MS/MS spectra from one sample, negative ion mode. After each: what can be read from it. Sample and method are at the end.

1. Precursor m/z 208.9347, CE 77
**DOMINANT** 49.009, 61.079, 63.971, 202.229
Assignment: Best ion formula, uncertain: C5H3Cl2N2OS-. A better scan would help confirm this. Observed at 16.7 min.

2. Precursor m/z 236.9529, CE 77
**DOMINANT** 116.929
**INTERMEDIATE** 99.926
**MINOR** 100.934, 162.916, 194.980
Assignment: Likely inorganic or metal-containing ion. A better scan would help confirm this. Observed at 16.7 min.

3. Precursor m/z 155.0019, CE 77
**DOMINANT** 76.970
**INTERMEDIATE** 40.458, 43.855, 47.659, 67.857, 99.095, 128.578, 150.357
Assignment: The ion is C3H7O5S-. A better scan would help confirm this. Observed at 16.7 min.

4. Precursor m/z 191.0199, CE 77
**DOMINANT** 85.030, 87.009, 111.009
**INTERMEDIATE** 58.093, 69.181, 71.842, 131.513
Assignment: [M-H]- of C6H8O7; best candidate, uncertain: Citric acid, O=C(O)CC(O)(CC(=O)O)C(=O)O. Likely class: Carboxylic acids and derivatives. Observed at 16.7 min.
Ranked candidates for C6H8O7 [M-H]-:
  53% Citric acid, O=C(O)CC(O)(CC(=O)O)C(=O)O
  47% not listed

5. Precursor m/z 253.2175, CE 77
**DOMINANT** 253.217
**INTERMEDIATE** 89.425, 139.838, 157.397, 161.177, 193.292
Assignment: Best ion formula, uncertain: C16H29O2-. A better scan would help confirm this. Much of the strong signal is not assigned to this ion. The spectrum may be mixed. Observed at 16.7 min.

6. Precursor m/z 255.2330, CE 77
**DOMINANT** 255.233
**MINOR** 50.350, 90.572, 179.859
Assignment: Best ion formula, uncertain: C16H31O2-. A better scan would help confirm this. Observed at 16.7 min.

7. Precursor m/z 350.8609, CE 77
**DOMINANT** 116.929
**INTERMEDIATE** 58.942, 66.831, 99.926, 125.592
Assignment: Likely inorganic or metal-containing ion. A better scan would help confirm this. Observed at 16.7 min.

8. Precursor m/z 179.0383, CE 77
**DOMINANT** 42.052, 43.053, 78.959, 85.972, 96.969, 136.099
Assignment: Likely inorganic or metal-containing ion. A better scan would help confirm this. Observed at 16.7 min.

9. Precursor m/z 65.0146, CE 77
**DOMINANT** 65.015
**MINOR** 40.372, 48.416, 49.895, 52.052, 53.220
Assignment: Best ion formula, uncertain: C3HN2-. A better scan would help confirm this. Observed at 16.7 min.

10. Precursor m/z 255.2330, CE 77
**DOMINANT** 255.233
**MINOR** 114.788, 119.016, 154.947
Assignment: The ion is C16H31O2-. A better scan would help confirm this. Observed at 16.8 min.

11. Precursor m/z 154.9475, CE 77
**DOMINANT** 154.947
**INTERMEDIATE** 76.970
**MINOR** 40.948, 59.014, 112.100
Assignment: Best ion formula, uncertain: C2H3O4S2-. A better scan would help confirm this. The spectrum may be mixed. Observed at 16.7 min.

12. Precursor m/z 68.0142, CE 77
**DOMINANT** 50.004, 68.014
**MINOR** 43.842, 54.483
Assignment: Precursor loses H2O to 50.004. C3H2NO-; most likely C3H3NO as [M-H]-. No structure assigned. A better scan would help confirm this. Observed at 16.7 min.

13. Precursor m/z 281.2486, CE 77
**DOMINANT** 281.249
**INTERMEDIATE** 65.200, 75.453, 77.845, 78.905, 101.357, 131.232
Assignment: The ion is C18H33O2-. A better scan would help confirm this. Observed at 16.7 min.

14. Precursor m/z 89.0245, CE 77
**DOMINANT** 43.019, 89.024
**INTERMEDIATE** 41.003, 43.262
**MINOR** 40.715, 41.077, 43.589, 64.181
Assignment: Precursor loses CH2O2 to 43.019. The ion is C3H5O3-. Observed at 16.7 min.

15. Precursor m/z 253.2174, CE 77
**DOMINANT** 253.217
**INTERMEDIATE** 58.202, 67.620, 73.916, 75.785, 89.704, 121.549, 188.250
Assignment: The ion is C16H29O2-. A better scan would help confirm this. Much of the strong signal is not assigned to this ion. The spectrum may be mixed. Observed at 16.7 min.

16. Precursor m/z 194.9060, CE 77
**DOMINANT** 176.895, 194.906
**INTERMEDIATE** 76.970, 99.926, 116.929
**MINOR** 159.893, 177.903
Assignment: Likely inorganic or metal-containing ion. Observed at 16.7 min.

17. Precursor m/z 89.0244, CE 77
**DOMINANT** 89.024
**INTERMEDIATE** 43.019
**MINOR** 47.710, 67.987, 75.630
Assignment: Precursor loses CH2O2 to 43.019. The ion is C3H5O3-. A better scan would help confirm this. Observed at 16.7 min.

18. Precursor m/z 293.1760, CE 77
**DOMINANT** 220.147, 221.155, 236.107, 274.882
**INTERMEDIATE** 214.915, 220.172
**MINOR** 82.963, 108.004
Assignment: The ion is C17H25O4-. A better scan would help confirm this. Observed at 16.7 min.
Ranked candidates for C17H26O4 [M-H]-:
  37% Embelin, CCCCCCCC=CCCc1c(O)c(O)cc(O)c1O
  63% not listed

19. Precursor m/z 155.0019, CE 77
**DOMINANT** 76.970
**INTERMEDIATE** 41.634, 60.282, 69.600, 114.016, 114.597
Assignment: The ion is C3H7O5S-. A better scan would help confirm this. Observed at 16.7 min.

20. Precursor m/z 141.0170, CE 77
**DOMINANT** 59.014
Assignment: Best ion formula, uncertain: C4H6NaO4-. Another ion of the same compound would help confirm this. Observed at 16.8 min.

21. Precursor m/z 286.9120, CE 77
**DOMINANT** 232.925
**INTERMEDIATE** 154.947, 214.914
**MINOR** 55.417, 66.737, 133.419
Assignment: Likely inorganic or metal-containing ion. A better scan would help confirm this. Observed at 16.8 min.

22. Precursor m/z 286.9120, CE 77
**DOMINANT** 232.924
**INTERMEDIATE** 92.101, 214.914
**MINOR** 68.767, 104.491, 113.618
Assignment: Likely inorganic or metal-containing ion. A better scan would help confirm this. Observed at 16.7 min.

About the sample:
Source: Escherichia coli
Acquired on: Thermo Orbitrap Exploris 240
Preparation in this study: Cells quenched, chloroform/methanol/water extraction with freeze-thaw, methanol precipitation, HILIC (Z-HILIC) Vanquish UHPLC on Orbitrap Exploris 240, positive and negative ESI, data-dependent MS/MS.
This injection: treatment: untreated growth control; material: bacterial cell pellet; strain: clinical isolate; time: 2 h; sample source: E coli bacteria medium supernatant
Data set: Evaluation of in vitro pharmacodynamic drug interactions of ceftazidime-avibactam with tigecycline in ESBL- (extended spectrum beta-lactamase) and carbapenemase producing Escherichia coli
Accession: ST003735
